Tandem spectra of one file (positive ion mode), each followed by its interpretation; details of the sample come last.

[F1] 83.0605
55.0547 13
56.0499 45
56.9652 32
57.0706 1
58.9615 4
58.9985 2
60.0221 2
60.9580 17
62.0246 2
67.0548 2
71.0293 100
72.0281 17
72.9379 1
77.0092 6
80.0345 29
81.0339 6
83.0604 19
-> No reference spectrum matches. No formula scored well. Mass differences fit HCN to 56.0499. By mass alone: 56.0499 C3H6N+, 55.0547 C4H7+. Retention time: 1.8 min.

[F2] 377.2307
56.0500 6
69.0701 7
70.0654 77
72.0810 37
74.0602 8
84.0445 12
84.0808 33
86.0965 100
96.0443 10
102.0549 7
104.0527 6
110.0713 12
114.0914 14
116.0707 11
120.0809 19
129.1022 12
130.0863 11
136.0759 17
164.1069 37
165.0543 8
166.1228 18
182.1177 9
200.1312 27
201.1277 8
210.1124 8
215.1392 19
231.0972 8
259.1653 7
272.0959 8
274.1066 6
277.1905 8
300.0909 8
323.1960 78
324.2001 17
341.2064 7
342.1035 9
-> Likely formula C17H32N2O7 ([M+H]+, ion C17H33N2O7+). This scan alone may not settle the call. Retention time: 1.8 min.
Fragment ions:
- 56.0500 = C3H6N+
- 69.0701 = C5H9+
- 70.0654 = C4H8N+
- 72.0810 = C4H10N+
- 74.0602 = C3H8NO+
- 84.0445 = C4H6NO+
- 84.0808 = C5H10N+
- 86.0965 = C5H12N+
- 96.0443 = C5H6NO+
- 102.0549 = C4H8NO2+
- 114.0914 = C6H12NO+
- 116.0707 = C5H10NO2+
- 120.0809 = C8H10N+
- 129.1022 = C6H13N2O+
- 130.0863 = C6H12NO2+
- 136.0759 = C8H10NO+
- 164.1069 = C10H14NO+
- 165.0543 = C9H9O3+
- 166.1228 = C10H16NO+
- 182.1177 = C10H16NO2+ (loss of C7H17NO5)
- 201.1277 = C14H17O+ (loss of C3H16N2O6)
- 215.1392 = C10H19N2O3+ (loss of C7H14O4)
- 231.0972 = C9H15N2O5+ (loss of C8H18O2)
- 259.1653 = C12H23N2O4+ (loss of C5H10O3)
- 277.1905 = C16H25N2O2+ (loss of CH8O5)
- 323.1960 = C17H27N2O4+ (loss of 3 H2O)
- 341.2064 = C17H29N2O5+ (loss of 2 H2O)

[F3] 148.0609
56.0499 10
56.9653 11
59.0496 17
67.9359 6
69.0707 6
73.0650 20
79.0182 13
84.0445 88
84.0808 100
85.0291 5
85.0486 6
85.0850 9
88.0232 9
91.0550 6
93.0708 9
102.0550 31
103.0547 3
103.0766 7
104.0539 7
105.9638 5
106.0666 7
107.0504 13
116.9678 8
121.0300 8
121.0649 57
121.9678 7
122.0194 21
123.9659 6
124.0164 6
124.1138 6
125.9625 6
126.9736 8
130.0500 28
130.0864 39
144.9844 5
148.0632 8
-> The ion is C5H10NO4+. Retention time: 1.8 min.

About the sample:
Source: Mus musculus
Mass spectrometer: Q-Exactive
Preparation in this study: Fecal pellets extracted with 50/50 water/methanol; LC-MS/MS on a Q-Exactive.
Time: collection 1
Cage: 10
Material: feces
Extract: 50/50 water/methanol
Medium: high-fat diet
Setting: In chamber
Genotype: LDLR knockout
Latitude and longitude as deposited: 32.84 N, 117.26 W
Dose: 4 weeks
Treatment: intermittent hypoxia (IHH)
Study: Mouse Fecal Metabolites
